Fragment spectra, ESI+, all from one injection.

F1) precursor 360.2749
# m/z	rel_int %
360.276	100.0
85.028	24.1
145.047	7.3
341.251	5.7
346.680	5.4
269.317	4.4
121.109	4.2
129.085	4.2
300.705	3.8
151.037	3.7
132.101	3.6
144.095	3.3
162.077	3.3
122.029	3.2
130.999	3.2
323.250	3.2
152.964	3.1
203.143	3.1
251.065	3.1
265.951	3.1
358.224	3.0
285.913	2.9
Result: Best ion formula, uncertain: C19H38NO5+. RT 6.1 min.

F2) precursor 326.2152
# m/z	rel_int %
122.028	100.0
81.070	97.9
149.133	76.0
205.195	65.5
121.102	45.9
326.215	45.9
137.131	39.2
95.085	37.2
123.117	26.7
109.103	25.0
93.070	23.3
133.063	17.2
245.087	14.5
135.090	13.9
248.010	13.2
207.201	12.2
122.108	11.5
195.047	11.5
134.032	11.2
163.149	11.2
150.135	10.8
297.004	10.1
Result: Ion formula C18H32NO2S+; adduct and structure open. A better scan would help confirm this. RT 6.9 min.
Peak assignments: 81.070 C6H9+; 93.070 C7H9+; 95.085 C7H11+; 121.102 C9H13+; 123.117 C9H15+; 149.133 C11H17+; 163.149 C12H19+; 205.195 C15H25+; 326.215 C18H32NO2S+ precursor

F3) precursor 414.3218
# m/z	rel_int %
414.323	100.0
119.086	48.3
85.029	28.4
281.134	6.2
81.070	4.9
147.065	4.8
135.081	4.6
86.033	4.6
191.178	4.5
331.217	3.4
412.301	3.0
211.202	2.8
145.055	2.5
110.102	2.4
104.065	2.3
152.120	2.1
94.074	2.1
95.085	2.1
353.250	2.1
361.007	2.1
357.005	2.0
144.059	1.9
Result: Best ion formula, uncertain: C23H44NO5+. RT 7.2 min.
Peak assignments: 81.070 C6H9+; 85.029 C4H5O2+; 95.085 C7H11+; 119.086 C9H11+; 135.081 C9H11O+; 147.065 C6H11O4+; 414.323 C23H44NO5+ precursor

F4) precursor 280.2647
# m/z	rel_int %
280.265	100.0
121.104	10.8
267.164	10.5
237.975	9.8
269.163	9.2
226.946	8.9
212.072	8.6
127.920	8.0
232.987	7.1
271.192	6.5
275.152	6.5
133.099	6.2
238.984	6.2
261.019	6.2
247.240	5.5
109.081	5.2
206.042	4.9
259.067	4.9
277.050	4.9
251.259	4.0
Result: Best ion formula, uncertain: C18H34NO+. Another ion of the same compound would help confirm this. RT 7.2 min.

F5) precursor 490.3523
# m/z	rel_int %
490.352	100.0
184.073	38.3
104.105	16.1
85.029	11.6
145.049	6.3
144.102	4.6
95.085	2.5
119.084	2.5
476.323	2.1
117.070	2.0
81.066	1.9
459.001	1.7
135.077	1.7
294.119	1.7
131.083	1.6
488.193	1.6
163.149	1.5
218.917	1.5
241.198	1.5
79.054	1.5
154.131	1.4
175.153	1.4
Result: Fragments with one fitting formula: 144.102 C7H14NO2+, 117.070 C9H9+, 95.085 C7H11+, 85.029 C4H5O2+. No confident formula. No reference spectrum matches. RT 7.8 min.

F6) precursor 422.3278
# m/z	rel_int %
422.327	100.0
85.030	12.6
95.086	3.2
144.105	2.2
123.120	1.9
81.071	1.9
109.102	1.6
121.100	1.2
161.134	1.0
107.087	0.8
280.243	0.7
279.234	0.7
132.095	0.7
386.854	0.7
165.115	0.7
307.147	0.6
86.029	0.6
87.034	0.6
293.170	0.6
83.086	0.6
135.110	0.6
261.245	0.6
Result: Fragments with one fitting formula: 161.134 C12H17+, 109.102 C8H13+, 95.086 C7H11+, 81.071 C6H9+. No confident formula. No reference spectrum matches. RT 7.9 min.

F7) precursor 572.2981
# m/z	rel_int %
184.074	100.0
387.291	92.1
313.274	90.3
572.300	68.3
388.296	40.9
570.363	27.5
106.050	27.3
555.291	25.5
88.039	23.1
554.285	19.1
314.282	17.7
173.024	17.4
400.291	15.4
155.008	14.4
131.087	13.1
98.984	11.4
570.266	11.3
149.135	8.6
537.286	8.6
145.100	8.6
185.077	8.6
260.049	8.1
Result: Tentatively the lipid LPS 22:5 (C28H46NO9P, [M+H]+). RT 8.1 min.
Peak assignments: 88.039 C3H6NO2+; 98.984 H4O4P+; 106.050 C3H8NO3+; 184.074 C5H15NO4P+; 260.049 C13H11NO3P+; 313.274 C19H37O3+; 387.291 C25H39O3+; 572.300 C28H47NO9P+ precursor

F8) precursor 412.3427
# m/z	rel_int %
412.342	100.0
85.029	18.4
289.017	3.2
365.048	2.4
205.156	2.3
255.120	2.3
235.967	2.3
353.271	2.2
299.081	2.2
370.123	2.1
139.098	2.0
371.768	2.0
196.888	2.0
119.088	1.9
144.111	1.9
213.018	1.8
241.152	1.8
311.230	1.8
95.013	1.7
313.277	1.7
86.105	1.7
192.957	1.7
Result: Best ion formula, uncertain: C24H46NO4+. RT 8.4 min.

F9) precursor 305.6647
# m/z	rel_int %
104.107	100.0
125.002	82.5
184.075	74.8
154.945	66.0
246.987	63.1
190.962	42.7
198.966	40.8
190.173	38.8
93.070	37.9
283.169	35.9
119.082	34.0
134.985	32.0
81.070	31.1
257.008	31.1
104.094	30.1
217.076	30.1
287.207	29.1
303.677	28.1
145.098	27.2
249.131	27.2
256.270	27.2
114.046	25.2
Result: Fragments with one fitting formula: 104.107 C5H14NO+, 93.070 C7H9+, 81.070 C6H9+. Often a marker: 104.107 (choline); isomers are possible. No confident formula. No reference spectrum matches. RT 8.6 min.

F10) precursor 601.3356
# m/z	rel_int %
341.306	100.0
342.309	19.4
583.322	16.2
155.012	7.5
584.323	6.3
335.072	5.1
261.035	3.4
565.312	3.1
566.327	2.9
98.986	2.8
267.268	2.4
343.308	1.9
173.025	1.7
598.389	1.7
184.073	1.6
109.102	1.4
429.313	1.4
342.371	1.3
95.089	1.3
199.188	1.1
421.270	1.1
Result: Likely the lipid LPI 18:0 (C27H53O12P, [M+H]+). A better scan would help confirm this. RT 8.9 min.
Peak assignments: 155.012 C3H8O5P+; 341.306 C21H41O3+

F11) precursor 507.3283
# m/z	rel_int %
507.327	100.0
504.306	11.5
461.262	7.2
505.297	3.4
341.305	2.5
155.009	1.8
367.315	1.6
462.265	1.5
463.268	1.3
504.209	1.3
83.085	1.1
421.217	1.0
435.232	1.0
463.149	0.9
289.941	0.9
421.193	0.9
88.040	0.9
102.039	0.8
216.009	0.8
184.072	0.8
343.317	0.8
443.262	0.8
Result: Fragments with one fitting formula: 88.040 C3H6NO2+, 83.085 C6H11+. Tentative formulas, best first: C24H47N2O9+ (50% of fragment height). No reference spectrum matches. RT 9.0 min.

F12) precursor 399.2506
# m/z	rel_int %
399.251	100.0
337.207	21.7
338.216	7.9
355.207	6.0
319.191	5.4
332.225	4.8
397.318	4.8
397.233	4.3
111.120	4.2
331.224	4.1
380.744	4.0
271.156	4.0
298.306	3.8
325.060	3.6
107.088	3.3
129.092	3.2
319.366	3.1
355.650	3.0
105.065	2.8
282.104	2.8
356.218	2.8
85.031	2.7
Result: Fragments with one fitting formula: 129.092 C7H13O2+, 105.065 C3H9N2O2+. No confident formula. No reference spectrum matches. RT 9.1 min.

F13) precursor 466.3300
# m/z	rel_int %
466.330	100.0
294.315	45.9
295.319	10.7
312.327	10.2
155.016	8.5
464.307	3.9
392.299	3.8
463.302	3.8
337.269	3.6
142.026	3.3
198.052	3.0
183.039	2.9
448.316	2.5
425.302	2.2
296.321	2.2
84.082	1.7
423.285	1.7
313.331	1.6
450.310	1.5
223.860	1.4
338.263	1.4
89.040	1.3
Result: No confident formula. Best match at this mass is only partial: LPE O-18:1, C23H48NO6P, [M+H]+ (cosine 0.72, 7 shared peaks). RT 9.1 min.

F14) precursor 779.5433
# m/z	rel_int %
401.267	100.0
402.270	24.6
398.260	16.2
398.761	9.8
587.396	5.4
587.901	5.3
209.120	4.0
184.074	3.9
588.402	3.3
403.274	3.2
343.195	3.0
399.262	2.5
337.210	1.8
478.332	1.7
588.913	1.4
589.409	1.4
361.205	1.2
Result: Tentatively the lipid MG 20:4 (C23H38O4, [2M+Na]+). Another ion of the same compound would help confirm this. RT 9.6 min.
Peak assignments: 401.267 C23H38NaO4+

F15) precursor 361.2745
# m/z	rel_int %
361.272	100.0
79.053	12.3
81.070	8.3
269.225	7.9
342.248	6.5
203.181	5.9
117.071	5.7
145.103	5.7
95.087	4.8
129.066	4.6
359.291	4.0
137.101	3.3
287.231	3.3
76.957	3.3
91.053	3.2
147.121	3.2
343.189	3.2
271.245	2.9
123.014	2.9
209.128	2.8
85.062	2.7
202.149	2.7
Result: Best ion formula, uncertain: C23H37O3+. RT 9.6 min.

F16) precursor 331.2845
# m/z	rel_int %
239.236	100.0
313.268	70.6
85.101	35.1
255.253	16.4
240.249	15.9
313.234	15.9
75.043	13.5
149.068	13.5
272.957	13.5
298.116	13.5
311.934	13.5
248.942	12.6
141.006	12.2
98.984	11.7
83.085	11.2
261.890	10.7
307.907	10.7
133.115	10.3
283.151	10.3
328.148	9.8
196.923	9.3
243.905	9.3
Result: C19H39O4+; most likely C19H38O4 as [M+H]+. No structure assigned. Much of the strong signal is not assigned to this ion. RT 9.9 min.

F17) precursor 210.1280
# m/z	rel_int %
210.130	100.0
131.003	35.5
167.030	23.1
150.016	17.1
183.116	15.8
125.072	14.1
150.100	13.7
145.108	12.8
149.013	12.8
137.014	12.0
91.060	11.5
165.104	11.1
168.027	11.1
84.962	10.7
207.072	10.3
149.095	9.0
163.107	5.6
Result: Neutral losses: HCN to 183.116. No confident formula. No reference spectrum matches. RT 9.9 min.

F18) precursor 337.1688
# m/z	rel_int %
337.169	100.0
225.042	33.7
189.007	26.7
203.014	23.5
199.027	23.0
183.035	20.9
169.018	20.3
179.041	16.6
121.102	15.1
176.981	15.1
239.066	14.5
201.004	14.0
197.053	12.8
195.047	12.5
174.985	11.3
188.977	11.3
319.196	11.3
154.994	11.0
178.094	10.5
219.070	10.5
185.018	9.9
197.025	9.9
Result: No confident formula. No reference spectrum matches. RT 10.2 min.

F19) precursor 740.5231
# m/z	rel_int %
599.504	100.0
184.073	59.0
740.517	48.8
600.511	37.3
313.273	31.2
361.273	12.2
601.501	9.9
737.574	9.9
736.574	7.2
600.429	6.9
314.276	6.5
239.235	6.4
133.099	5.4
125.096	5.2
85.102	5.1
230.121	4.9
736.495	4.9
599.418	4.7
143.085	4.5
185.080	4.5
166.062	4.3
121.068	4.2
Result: Ion formula C41H75NO8P+; adduct and structure open. A better scan would help confirm this. RT 10.5 min.
Peak assignments: 125.096 C8H13O+; 143.085 C11H11+; 184.073 C5H15NO4P+; 599.504 C39H67O4+; 600.511 C35H71NO4P+; 740.517 C41H75NO8P+ precursor

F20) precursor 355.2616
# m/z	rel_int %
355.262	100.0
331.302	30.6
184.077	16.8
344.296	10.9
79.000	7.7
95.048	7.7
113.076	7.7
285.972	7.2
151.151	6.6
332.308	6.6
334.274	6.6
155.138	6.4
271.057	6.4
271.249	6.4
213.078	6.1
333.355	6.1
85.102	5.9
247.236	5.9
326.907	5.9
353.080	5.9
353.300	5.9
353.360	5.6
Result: Ion formula C22H36NaO2+; adduct and structure open. Another ion of the same compound would help confirm this. RT 10.8 min.

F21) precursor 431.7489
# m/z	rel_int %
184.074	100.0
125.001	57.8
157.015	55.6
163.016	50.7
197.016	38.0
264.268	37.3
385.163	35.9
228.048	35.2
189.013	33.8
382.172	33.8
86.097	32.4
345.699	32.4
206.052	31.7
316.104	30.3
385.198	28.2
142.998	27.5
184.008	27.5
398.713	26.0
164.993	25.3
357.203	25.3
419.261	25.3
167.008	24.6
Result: Fragments with one fitting formula: 142.998 C5H3O5+, 86.097 C5H12N+. No confident formula. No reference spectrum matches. RT 11.9 min.

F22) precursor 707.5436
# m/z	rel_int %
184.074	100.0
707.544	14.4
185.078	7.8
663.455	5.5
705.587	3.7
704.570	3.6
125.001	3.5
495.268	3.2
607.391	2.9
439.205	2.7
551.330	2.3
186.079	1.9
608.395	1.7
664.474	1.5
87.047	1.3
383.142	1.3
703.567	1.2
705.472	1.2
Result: Likely the lipid PC 30:0 (C38H76NO8P, [M+H]+). What was isolated is the M+1 isotope of that ion. RT 12.3 min.

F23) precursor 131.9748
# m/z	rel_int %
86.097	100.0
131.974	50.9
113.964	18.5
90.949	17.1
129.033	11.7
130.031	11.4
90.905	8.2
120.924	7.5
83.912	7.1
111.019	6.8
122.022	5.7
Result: Probably not a sample metabolite as such: iron adduct ion, FeC2H6NO2+. A better scan would help confirm this. RT 13.5 min.

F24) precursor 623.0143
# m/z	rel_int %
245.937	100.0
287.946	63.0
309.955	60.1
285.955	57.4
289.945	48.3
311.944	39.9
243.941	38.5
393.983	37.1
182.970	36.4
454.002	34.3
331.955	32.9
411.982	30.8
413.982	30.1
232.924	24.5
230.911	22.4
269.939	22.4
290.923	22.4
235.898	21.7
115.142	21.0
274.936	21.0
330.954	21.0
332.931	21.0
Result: Reads as inorganic or metal-containing ion. RT 15.0 min.

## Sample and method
Sample origin: Mus musculus
MS platform: Bruker impact HD (Q-TOF)
Material: placenta
Time: embryonic day 17.5
Project: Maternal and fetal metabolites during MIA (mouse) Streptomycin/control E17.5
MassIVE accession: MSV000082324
